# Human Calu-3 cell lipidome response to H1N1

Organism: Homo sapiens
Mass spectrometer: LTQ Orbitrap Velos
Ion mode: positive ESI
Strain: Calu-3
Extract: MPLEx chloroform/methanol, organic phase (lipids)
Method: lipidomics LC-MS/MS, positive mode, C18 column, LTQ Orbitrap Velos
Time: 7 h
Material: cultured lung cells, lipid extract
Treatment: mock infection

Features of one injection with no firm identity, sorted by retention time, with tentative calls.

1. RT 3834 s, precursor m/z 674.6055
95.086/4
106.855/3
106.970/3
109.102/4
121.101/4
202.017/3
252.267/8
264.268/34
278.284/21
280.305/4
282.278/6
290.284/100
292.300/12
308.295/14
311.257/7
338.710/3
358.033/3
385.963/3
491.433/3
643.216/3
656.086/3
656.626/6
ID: Tentatively the lipid Cer 43:4;O3 (C43H79NO4, [M+H]+). Confidence 0.69.
Peak assignments: 311.257 C19H35O3+; 308.295 C20H38NO+; 292.300 C20H38N+; 290.284 C20H36N+; 278.284 C19H36N+; 264.268 C18H34N+; 109.102 C8H13+

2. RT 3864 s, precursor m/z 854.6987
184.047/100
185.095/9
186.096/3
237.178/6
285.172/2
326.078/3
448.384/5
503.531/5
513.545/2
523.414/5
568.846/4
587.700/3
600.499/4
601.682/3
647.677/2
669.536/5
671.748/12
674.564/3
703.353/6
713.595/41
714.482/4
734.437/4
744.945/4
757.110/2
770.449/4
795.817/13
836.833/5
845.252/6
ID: Best ion formula, uncertain: C50H97NO7P+. This scan alone may not settle the call. Much of the strong signal is not assigned to this ion.

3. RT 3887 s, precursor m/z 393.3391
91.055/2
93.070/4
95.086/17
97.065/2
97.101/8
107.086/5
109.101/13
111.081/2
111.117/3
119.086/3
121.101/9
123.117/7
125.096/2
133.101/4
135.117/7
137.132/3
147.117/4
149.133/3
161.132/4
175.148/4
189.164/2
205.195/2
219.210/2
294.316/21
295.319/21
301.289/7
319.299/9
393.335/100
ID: Ion formula C25H45O3+; adduct and structure open. Likely class: Glycerolipids. Confidence 0.93.
Peak assignments: 393.335 precursor; 319.299 C22H39O+ (loss of C3H6O2); 301.289 C22H37+ (loss of C3H8O3); 219.210 C16H27+; 205.195 C15H25+; 189.164 C14H21+; 175.148 C13H19+; 161.132 C12H17+; 149.133 C11H17+; 147.117 C11H15+; 137.132 C10H17+; 135.117 C10H15+; 133.101 C10H13+; 125.096 C8H13O+; 123.117 C9H15+; 121.101 C9H13+; 119.086 C9H11+; 111.117 C8H15+; 111.081 C7H11O+; 109.101 C8H13+; 107.086 C8H11+; 97.101 C7H13+; 97.065 C6H9O+; 95.086 C7H11+; 93.070 C7H9+; 91.055 C7H7+

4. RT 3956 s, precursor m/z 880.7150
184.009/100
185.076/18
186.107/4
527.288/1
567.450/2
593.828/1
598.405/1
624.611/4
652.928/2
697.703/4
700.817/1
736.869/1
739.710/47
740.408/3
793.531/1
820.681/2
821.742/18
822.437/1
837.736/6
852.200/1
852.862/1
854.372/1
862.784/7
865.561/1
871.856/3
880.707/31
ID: Best ion formula, uncertain: C52H99NO7P+.

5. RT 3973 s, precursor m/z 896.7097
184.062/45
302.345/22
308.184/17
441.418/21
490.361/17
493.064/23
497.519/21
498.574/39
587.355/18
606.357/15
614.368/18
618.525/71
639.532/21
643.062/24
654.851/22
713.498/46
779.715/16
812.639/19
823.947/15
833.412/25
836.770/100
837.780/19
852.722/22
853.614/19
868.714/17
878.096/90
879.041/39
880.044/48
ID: Mass differences fit CO to 868.714, CO2 to 852.722.

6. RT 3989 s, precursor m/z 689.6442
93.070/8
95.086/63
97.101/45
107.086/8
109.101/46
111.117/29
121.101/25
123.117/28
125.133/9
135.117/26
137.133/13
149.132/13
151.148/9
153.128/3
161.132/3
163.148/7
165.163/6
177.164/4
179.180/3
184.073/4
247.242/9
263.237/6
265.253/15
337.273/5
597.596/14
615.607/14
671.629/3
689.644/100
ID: Best ion formula, uncertain: C45H85O4+.
Peak assignments: 689.644 precursor; 615.607 C42H79O2+ (loss of C3H6O2); 597.596 C42H77O+ (loss of C3H8O3); 337.273 C21H37O3+; 265.253 C18H33O+; 263.237 C18H31O+; 247.242 C18H31+; 179.180 C13H23+; 177.164 C13H21+; 165.163 C12H21+; 163.148 C12H19+; 161.132 C12H17+; 153.128 C10H17O+; 151.148 C11H19+; 149.132 C11H17+; 137.133 C10H17+; 135.117 C10H15+; 125.133 C9H17+; 123.117 C9H15+; 121.101 C9H13+; 111.117 C8H15+; 109.101 C8H13+; 107.086 C8H11+; 97.101 C7H13+; 95.086 C7H11+; 93.070 C7H9+

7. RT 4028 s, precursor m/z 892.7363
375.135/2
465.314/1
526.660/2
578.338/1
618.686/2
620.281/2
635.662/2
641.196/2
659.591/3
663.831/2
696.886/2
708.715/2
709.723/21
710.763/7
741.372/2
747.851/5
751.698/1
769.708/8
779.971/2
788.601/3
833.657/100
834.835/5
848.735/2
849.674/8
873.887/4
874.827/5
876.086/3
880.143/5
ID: Best ion formula, uncertain: C57H98NO6+. This scan alone may not settle the call.

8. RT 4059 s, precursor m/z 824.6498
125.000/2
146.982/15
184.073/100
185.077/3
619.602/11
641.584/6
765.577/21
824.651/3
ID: Best ion formula, uncertain: C46H92NNaO7P+. Confidence 0.74.
Peak assignments: 824.651 precursor; 765.577 C43H83NaO7P+ (loss of C3H9N); 146.982 C2H5NaO4P+

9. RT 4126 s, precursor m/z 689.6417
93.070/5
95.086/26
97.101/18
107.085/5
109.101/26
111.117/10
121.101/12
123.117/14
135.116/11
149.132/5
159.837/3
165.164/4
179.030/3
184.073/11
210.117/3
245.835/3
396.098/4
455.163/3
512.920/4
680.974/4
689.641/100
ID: Fragments with one fitting formula: 165.164 C12H21+, 149.132 C11H17+, 135.116 C10H15+, 123.117 C9H15+, 121.101 C9H13+, 111.117 C8H15+, 109.101 C8H13+, 107.085 C8H11+, 97.101 C7H13+, 95.086 C7H11+, 93.070 C7H9+. Formula candidates: C45H85O4+ (73% of fragment height); C40H85N2O6+ (77% of fragment height).

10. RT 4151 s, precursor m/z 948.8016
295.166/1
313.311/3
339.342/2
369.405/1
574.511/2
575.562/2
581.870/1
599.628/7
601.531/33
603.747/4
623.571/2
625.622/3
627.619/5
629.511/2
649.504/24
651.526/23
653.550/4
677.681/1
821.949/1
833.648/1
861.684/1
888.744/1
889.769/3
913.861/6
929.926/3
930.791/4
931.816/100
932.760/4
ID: Ion formula C61H106NO6+; adduct and structure open.

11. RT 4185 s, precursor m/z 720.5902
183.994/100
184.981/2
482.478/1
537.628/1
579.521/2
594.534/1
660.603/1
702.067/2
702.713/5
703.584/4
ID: Best ion formula, uncertain: C40H83NO7P+.

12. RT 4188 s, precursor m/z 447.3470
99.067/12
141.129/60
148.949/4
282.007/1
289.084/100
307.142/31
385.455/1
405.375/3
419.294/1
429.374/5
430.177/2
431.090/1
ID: Best ion formula, uncertain: C28H47O4+. This scan alone may not settle the call. Much of the strong signal is not assigned to this ion.

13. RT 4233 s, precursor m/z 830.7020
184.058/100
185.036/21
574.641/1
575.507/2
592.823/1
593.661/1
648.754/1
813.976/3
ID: Best ion formula, uncertain: C48H97NO7P+. This scan alone may not settle the call.

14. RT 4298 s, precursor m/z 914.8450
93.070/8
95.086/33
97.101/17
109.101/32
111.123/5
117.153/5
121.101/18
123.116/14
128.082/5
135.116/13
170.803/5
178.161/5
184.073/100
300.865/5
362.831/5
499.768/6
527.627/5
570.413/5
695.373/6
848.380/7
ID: Fragments with one fitting formula: 135.116 C10H15+, 123.116 C9H15+, 121.101 C9H13+, 109.101 C8H13+, 97.101 C7H13+, 95.086 C7H11+, 93.070 C7H9+.

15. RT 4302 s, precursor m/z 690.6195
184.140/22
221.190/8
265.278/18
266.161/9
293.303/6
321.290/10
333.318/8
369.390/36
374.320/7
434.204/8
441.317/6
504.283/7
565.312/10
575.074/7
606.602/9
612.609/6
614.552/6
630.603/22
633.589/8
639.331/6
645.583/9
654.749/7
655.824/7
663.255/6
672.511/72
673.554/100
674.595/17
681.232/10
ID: Best ion formula, uncertain: C47H80NO2+. This scan alone may not settle the call.

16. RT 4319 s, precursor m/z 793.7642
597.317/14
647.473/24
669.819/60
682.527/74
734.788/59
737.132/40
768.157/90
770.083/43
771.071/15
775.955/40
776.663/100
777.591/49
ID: Best ion formula, uncertain: C51H101O5+. This ion alone may not settle the call.

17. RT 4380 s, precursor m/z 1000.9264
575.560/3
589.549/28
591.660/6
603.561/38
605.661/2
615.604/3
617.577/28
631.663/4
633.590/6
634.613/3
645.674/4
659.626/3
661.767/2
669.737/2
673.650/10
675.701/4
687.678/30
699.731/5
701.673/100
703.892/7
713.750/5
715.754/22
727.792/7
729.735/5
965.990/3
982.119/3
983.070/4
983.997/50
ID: Best ion formula, uncertain: C64H122NO6+.

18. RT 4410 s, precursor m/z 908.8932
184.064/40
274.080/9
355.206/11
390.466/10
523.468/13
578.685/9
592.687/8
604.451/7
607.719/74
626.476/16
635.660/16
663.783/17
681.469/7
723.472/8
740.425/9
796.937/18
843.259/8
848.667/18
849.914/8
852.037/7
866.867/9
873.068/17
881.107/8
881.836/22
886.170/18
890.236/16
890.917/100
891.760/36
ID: Best ion formula, uncertain: C58H116NO5+. What was isolated is the M+2 isotope of that ion.

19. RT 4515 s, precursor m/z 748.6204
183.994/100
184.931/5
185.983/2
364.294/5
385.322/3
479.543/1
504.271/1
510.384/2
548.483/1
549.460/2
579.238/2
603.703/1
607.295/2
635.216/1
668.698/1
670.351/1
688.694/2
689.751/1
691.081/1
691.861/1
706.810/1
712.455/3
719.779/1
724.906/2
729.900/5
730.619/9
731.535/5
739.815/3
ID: Best ion formula, uncertain: C42H87NO7P+.
